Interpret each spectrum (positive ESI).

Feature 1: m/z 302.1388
69.070 / 7 (C5H9+) | 103.053 / 8 | 112.076 / 100 (C6H10NO+) | 131.048 / 41 (C9H7O+) | 135.043 / 9 | 138.090 / 9 | 141.069 / 77 (C11H9+) | 142.073 / 9 | 149.058 / 7 | 159.045 / 7 | 161.059 / 15 (C10H9O2+) | 169.065 / 99 (C12H9O+) | 170.068 / 12 | 175.040 / 6 | 187.076 / 18 (C12H11O2+) | 189.054 / 12 (C11H9O3+) | 197.059 / 19 (C13H9O2+) | 199.040 / 67 | 200.043 / 11 | 201.055 / 7 (C12H9O3+) | 215.070 / 31 (C13H11O3+ (loss of C4H9NO)) | 284.130 / 15
Annotation: C17H20NO4+; most likely C17H19NO4 as [M+H]+. No structure assigned. This scan alone may not settle the call. (p = 0.92). tR 5.3 min.

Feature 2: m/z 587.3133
98.060 / 2 | 112.075 / 3 | 135.045 / 5 | 149.023 / 1 | 161.060 / 1 | 199.076 / 1 | 201.055 / 20 (C12H9O3+) | 202.057 / 3 | 227.070 / 7 (C14H11O3+) | 228.075 / 4 | 286.144 / 100 (C17H20NO3+) | 287.148 / 25 | 288.153 / 5 | 298.144 / 11 (C18H20NO3+) | 299.148 / 7 (C15H23O6+) | 300.151 / 2 | 302.175 / 6 (C18H24NO3+) | 502.190 / 1 | 585.261 / 1
Annotation: Best ion formula, uncertain: C35H43N2O6+. (p = 0.65). tR 6.3 min.

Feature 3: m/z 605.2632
112.076 / 2 | 201.054 / 3 | 227.071 / 2 | 286.144 / 6 (C17H20NO3+) | 287.149 / 3 | 298.142 / 2 | 308.126 / 54 (C17H19NNaO3+) | 309.131 / 7 | 320.126 / 100 (C18H19NNaO3+) | 321.129 / 21 | 322.137 / 6 | 323.145 / 1 | 326.137 / 6 (C17H21NNaO4+) | 327.141 / 3 | 338.136 / 4 | 354.172 / 1
Annotation: C35H38N2NaO6+; most likely C35H38N2O6 as [M+Na]+. No structure assigned. This ion alone may not settle the call. (p = 0.86). tR 6.2 min.

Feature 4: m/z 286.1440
105.069 / 10 (C8H9+) | 109.102 / 8 (C8H13+) | 112.076 / 10 (C6H10NO+) | 113.058 / 16 | 115.052 / 23 | 131.086 / 11 | 133.100 / 6 | 135.044 / 38 | 135.115 / 5 | 138.095 / 6 | 143.048 / 20 | 145.100 / 11 (C11H13+) | 147.044 / 5 (C9H7O2+) | 147.117 / 8 (C11H15+) | 159.043 / 7 | 171.043 / 22 (C11H7O2+) | 173.060 / 17 (C11H9O2+) | 175.039 / 10 (C10H7O3+) | 199.042 / 17 | 201.054 / 100 (C12H9O3+ (loss of C5H11N)) | 202.053 / 14 | 286.140 / 14 (C17H20NO3+ (precursor))
Annotation: Ion formula C17H20NO3+; adduct and structure open. This scan alone may not settle the call. (p = 0.97). tR 5.7 min.

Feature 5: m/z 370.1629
106.063 / 5 (C5H9NNa+) | 107.067 / 2 | 108.080 / 1 | 128.102 / 1 | 135.045 / 5 | 149.022 / 2 (C6H6NaO3+) | 164.067 / 5 | 165.077 / 12 | 201.051 / 1 (C10H10NaO3+) | 241.046 / 1 (C12H10NaO4+) | 257.078 / 3 (C13H14NaO4+) | 288.077 / 1 | 324.120 / 13 (C17H19NNaO4+ (loss of C2H6O)) | 325.116 / 1 | 326.137 / 20 (C17H21NNaO4+ (loss of C2H4O)) | 327.143 / 4 | 368.184 / 3 | 370.163 / 100 (C19H25NNaO5+ (precursor))
Annotation: Best ion formula, uncertain: C19H25NNaO5+. (p = 0.70). tR 5.8 min.

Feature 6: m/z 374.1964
86.096 / 8 (C5H12N+) | 112.076 / 20 (C6H10NO+) | 135.044 / 100 | 136.047 / 7 | 149.022 / 12 (C8H5O3+) | 150.126 / 11 | 161.060 / 7 (C10H9O2+) | 178.123 / 8 (C11H16NO+) | 189.054 / 8 (C11H9O3+) | 192.141 / 7 | 194.155 / 9 (C12H20NO+) | 195.079 / 5 | 201.055 / 14 (C12H9O3+) | 203.070 / 8 (C12H11O3+) | 225.090 / 14 | 253.088 / 6 | 286.150 / 7 | 338.179 / 6 | 356.186 / 33 (C21H26NO4+ (loss of H2O)) | 357.188 / 6 | 358.199 / 10 | 374.193 / 6 (C21H28NO5+ (precursor))
Annotation: Tentatively O=C(C=CC=CCCC(O)C(O)c1ccc2c(c1)OCO2)N1CCCCC1 (C21H27NO5, [M+H]+). Class: Benzodioxoles. (p = 0.53). tR 5.1 min.
Chance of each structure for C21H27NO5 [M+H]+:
O=C(C=CC=CCCC(O)C(O)c1ccc2c(c1)OCO2)N1CCCCC1, p=0.53
other, p=0.47

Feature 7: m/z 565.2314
272.128 / 2 | 294.110 / 100 (C16H17NNaO3+) | 295.113 / 21 | 296.122 / 2 | 312.121 / 11 (C16H19NNaO4+) | 313.123 / 2
Annotation: Best ion formula, uncertain: C32H34N2NaO6+. (p = 0.88). tR 5.6 min.

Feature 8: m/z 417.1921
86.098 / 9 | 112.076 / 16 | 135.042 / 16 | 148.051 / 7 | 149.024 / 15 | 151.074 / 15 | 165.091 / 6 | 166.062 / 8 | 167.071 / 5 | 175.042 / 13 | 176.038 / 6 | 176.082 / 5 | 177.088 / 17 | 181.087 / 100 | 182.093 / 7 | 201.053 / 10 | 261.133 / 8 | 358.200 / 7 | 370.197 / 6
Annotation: Best ion formula, uncertain: C23H29O7+. This ion alone may not settle the call. tR 5.8 min.

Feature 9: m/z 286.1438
69.071 / 9 | 84.081 / 9 (C5H10N+) | 86.097 / 14 (C5H12N+) | 103.055 / 5 (C8H7+) | 112.076 / 100 (C6H10NO+) | 113.080 / 4 | 115.057 / 13 | 131.050 / 4 | 135.042 / 17 | 143.048 / 15 | 151.098 / 3 | 159.043 / 33 (C10H7O2+) | 161.060 / 3 | 171.041 / 9 | 173.059 / 24 (C11H9O2+) | 174.063 / 3 | 199.041 / 18 | 200.045 / 4 | 201.054 / 62 (C12H9O3+ (loss of C5H11N)) | 202.028 / 17 | 202.059 / 5 | 286.143 / 16 (C17H20NO3+ (precursor))
Annotation: Tentatively Piperine, O=C(C=CC=Cc1ccc2c(c1)OCO2)N1CCCCC1 (C17H19NO3, [M+H]+). (p = 0.51). tR 5.8 min.
Chance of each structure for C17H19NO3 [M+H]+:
Piperine, O=C(C=CC=Cc1ccc2c(c1)OCO2)N1CCCCC1, p=0.51
O=C(C=CC=Cc1ccc2c(c1)COO2)N1CCCCC1, p=0.07
O=C(C=CC=CC1=CC2=CCOC2=CO1)N1CCCCC1, p=0.05
O=C(C=CC=Cc1cccc2c1OCO2)N1CCCCC1, p=0.03
other, p=0.34

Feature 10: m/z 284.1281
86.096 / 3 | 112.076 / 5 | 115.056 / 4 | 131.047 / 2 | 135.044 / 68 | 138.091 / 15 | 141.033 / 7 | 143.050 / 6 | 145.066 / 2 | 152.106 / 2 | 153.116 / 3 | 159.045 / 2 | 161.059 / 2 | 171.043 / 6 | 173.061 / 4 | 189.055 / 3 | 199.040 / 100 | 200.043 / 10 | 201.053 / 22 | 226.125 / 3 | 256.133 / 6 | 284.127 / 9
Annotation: Ion formula C17H18NO3+; adduct and structure open. This scan alone may not settle the call. tR 5.9 min.

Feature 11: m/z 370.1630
106.063 / 3 (C5H9NNa+) | 135.043 / 8 | 164.071 / 4 (C9H10NO2+) | 165.055 / 6 (C9H9O3+) | 165.075 / 9 (C6H13O5+) | 167.070 / 3 (C9H11O3+) | 173.061 / 3 | 201.053 / 4 (C10H10NaO3+) | 257.078 / 7 (C13H14NaO4+) | 324.117 / 11 | 326.139 / 17 | 368.149 / 3 | 368.182 / 4 | 370.163 / 100 (C19H25NNaO5+ (precursor))
Annotation: Best ion formula, uncertain: C19H25NNaO5+. (p = 0.70). tR 5.8 min.

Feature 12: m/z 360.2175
84.083 / 3 | 86.096 / 44 (C5H12N+) | 87.101 / 5 | 105.069 / 3 | 107.047 / 3 | 107.084 / 4 | 112.075 / 6 (C6H10NO+) | 131.049 / 11 (C9H7O+) | 135.043 / 100 | 136.049 / 9 | 149.023 / 4 (C8H5O3+) | 161.058 / 9 | 175.038 / 5 | 182.151 / 5 | 185.056 / 4 | 189.053 / 3 | 210.149 / 8 (C12H20NO2+) | 227.102 / 4 | 229.120 / 7 | 257.117 / 5 (C16H17O3+) | 358.205 / 8 | 360.216 / 36 (C21H30NO4+ (precursor))
Annotation: Best ion formula, uncertain: C21H30NO4+. This scan alone may not settle the call. (p = 0.76). tR 6.3 min.

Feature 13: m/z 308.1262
112.074 / 3 | 139.054 / 7 (C11H7+) | 141.069 / 3 | 167.049 / 56 (C12H7O+) | 168.053 / 5 | 169.061 / 2 | 195.044 / 100 (C13H7O2+) | 196.047 / 9 | 197.059 / 1 | 213.055 / 14 (C13H9O3+ (loss of C4H10NNa)) | 225.055 / 21 (C14H9O3+ (loss of C3H10NNa)) | 226.059 / 2 | 227.072 / 2 | 308.125 / 10 (C17H19NNaO3+ (precursor))
Annotation: [M+Na]+ of C17H19NO3, probably Piperine, O=C(C=CC=Cc1ccc2c(c1)OCO2)N1CCCCC1. Class: Benzodioxoles. This ion alone may not settle the call. (p = 0.87). tR 6.1 min.

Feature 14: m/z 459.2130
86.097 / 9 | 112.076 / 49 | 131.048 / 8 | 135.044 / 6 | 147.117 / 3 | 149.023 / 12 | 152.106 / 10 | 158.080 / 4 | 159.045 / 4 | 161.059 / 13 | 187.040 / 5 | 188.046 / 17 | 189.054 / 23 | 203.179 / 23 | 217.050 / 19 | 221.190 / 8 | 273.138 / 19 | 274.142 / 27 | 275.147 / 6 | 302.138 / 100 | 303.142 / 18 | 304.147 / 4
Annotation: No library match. Formula: undetermined. Low-mass fragments fit 112.076 C6H10NO+, 86.097 C5H12N+. tR 5.6 min.

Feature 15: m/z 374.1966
86.097 / 15 | 107.048 / 6 (C7H7O+) | 112.076 / 23 | 135.044 / 100 | 136.048 / 9 | 149.021 / 16 | 150.126 / 12 | 154.122 / 6 (C9H16NO+) | 161.061 / 6 | 173.061 / 9 | 178.119 / 7 | 189.056 / 7 | 192.137 / 8 | 201.052 / 7 | 203.071 / 8 | 211.079 / 6 | 225.092 / 11 | 253.083 / 9 | 290.140 / 7 | 356.186 / 22 (C21H26NO4+ (loss of H2O)) | 357.184 / 6 | 358.200 / 15
Annotation: Best ion formula, uncertain: C21H28NO5+. This ion alone may not settle the call. (p = 0.84). tR 5.2 min.

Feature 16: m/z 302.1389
86.096 / 6 (C5H12N+) | 103.054 / 10 (C8H7+) | 112.075 / 69 (C6H10NO+) | 131.049 / 44 (C9H7O+) | 135.044 / 24 | 138.092 / 8 (C8H12NO+) | 141.070 / 73 (C11H9+) | 142.072 / 6 | 149.025 / 7 | 149.059 / 9 (C9H9O2+) | 151.039 / 8 (C8H7O3+) | 159.043 / 5 (C10H7O2+) | 161.060 / 19 (C10H9O2+) | 169.064 / 100 (C12H9O+) | 170.069 / 14 | 187.074 / 14 (C12H11O2+) | 189.053 / 7 | 197.060 / 23 (C13H9O2+) | 199.039 / 49 (C12H7O3+) | 215.071 / 32 (C13H11O3+ (loss of C4H9NO)) | 284.128 / 10 (C17H18NO3+ (loss of H2O)) | 288.162 / 5
Annotation: C17H20NO4+; most likely C17H19NO4 as [M+H]+. No structure assigned. This scan alone may not settle the call. (p = 0.89). tR 5.3 min.

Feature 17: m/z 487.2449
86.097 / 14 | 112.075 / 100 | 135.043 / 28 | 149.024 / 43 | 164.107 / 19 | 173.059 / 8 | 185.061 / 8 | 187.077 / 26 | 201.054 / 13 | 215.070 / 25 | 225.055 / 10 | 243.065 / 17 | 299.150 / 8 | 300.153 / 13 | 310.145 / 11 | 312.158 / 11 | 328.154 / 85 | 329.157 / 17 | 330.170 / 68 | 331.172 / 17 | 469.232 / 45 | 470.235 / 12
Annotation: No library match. Formula: undetermined. Low-mass fragments fit 164.107 C10H14NO+, 112.075 C6H10NO+, 86.097 C5H12N+. tR 5.8 min.

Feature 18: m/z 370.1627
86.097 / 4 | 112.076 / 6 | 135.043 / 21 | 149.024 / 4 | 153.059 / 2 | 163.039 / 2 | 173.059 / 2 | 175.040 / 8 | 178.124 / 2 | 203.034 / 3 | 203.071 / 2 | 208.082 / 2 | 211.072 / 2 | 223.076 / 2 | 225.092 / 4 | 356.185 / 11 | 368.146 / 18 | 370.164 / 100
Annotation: Ion formula C19H25NNaO5+; adduct and structure open. This ion alone may not settle the call. tR 5.1 min.

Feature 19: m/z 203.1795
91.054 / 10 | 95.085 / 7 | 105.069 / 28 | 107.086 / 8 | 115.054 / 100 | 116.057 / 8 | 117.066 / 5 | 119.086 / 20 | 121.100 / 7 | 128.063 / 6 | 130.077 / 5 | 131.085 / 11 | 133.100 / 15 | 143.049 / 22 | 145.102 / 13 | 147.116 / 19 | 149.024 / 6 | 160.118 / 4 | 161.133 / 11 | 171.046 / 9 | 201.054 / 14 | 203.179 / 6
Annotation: Ion formula C15H23+; adduct and structure open. Much of the strong signal is not assigned to this ion. tR 5.6 min.

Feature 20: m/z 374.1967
86.097 / 10 | 112.077 / 18 | 131.049 / 8 (C9H7O+) | 135.043 / 100 | 136.048 / 9 | 138.089 / 6 | 149.021 / 11 | 150.129 / 11 (C10H16N+) | 151.037 / 6 | 154.124 / 6 | 173.057 / 8 | 175.038 / 6 (C10H7O3+) | 178.123 / 6 (C11H16NO+) | 185.060 / 7 (C12H9O2+) | 194.152 / 11 | 203.071 / 7 (C12H11O3+) | 211.076 / 5 (C14H11O2+) | 225.091 / 10 (C15H13O2+) | 253.087 / 9 | 286.145 / 7 | 356.186 / 39 (C21H26NO4+ (loss of H2O)) | 357.190 / 7
Annotation: Tentatively O=C(C=CC=CCCC(O)C(O)c1ccc2c(c1)OCO2)N1CCCCC1 (C21H27NO5, [M+H]+). Class: Benzodioxoles. (p = 0.53). tR 5.1 min.
Chance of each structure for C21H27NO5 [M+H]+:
O=C(C=CC=CCCC(O)C(O)c1ccc2c(c1)OCO2)N1CCCCC1, p=0.53
other, p=0.47

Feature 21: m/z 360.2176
86.097 / 59 (C5H12N+) | 87.098 / 5 | 103.055 / 5 | 105.075 / 3 | 112.078 / 3 | 125.097 / 3 | 131.048 / 11 (C9H7O+) | 135.004 / 3 | 135.044 / 100 | 136.047 / 7 | 149.023 / 5 (C8H5O3+) | 151.042 / 3 | 161.060 / 12 (C10H9O2+) | 175.040 / 3 | 182.155 / 10 | 199.112 / 3 | 210.152 / 12 | 211.151 / 3 | 227.109 / 7 | 229.126 / 6 | 257.113 / 4 | 360.217 / 46 (C21H30NO4+ (precursor))
Annotation: Best ion formula, uncertain: C21H30NO4+. This scan alone may not settle the call. (p = 0.74). tR 6.3 min.

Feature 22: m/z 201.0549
103.053 / 4 (C8H7+ (loss of C4H2O3)) | 115.054 / 100 (C9H7+ (loss of C3H2O3)) | 116.058 / 6 | 131.052 / 3 | 141.035 / 12 | 143.050 / 30 | 144.053 / 3 | 145.098 / 3 | 159.046 / 7 | 171.043 / 12 (C11H7O2+ (loss of CH2O)) | 173.058 / 4 | 174.093 / 3 | 199.047 / 3 | 201.055 / 22 (C12H9O3+ (precursor))
Annotation: Best ion formula, uncertain: C12H9O3+. Possibly formed in the source. (p = 0.87). tR 5.9 min.

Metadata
Source given for the study: food metagenome
MS platform: maXis
Preparation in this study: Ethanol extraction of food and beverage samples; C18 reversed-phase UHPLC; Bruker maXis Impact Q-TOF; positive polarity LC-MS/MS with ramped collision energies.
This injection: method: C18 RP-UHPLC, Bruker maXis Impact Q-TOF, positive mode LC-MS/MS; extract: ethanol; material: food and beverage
Data set: Global Foodomics dataset 3500
